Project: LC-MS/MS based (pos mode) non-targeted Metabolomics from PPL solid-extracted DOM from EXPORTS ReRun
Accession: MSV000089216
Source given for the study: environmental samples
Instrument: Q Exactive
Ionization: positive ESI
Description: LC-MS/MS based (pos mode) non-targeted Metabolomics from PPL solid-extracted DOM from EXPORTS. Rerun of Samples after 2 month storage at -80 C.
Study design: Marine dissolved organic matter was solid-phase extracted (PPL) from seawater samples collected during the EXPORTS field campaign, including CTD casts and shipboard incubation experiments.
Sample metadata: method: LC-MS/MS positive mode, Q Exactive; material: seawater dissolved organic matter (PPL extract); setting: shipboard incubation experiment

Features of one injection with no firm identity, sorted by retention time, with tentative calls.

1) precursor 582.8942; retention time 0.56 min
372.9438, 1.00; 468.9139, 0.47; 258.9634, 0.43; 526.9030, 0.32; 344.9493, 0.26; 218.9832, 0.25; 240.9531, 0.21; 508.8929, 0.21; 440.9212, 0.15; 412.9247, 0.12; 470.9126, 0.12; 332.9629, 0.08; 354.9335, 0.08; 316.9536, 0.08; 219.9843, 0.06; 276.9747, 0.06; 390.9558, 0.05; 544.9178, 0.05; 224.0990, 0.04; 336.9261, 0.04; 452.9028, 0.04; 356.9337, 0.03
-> Likely inorganic or metal-containing ion. Confidence 0.80.

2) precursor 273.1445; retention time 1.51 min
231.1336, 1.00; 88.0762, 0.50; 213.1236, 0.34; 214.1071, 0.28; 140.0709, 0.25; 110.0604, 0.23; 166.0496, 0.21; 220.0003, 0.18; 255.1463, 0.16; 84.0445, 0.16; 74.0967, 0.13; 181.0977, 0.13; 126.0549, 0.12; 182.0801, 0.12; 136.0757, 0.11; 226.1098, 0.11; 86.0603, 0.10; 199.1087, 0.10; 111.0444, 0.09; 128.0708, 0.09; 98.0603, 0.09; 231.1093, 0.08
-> Ion formula probably C12H21N2O5+. Confidence 0.78.
Assigned peaks: 231.1336: C10H19N2O4+; 214.1071: C10H16NO4+; 213.1236: C10H17N2O3+; 199.1087: C9H15N2O3+; 181.0977: C9H13N2O2+; 140.0709: C7H10NO2+; 136.0757: C8H10NO+; 128.0708: C6H10NO2+; 126.0549: C6H8NO2+; 111.0444: C6H7O2+; 110.0604: C6H8NO+; 98.0603: C5H8NO+; 88.0762: C4H10NO+; 86.0603: C4H8NO+; 84.0445: C4H6NO+; 74.0967: C4H12N+

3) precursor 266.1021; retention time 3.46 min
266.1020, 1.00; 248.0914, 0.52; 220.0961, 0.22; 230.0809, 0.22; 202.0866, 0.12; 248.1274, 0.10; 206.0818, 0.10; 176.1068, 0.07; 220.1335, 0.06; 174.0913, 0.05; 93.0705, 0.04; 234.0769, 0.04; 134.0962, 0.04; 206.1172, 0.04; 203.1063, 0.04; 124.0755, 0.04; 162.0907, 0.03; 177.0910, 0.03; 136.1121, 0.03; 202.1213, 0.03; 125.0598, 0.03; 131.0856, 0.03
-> Ion formula probably C13H16NO5+. This ion alone may not settle the call. Confidence 0.77.
Assigned peaks: 266.1020: C13H16NO5+ (precursor); 248.0914: C13H14NO4+; 234.0769: C12H12NO4+; 230.0809: C13H12NO3+; 206.0818: C11H12NO3+; 202.0866: C12H12NO2+; 177.0910: C11H13O2+; 176.1068: C11H14NO+; 174.0913: C11H12NO+; 136.1121: C9H14N+; 134.0962: C9H12N+; 131.0856: C10H11+; 125.0598: C7H9O2+; 124.0755: C7H10NO+; 93.0705: C7H9+
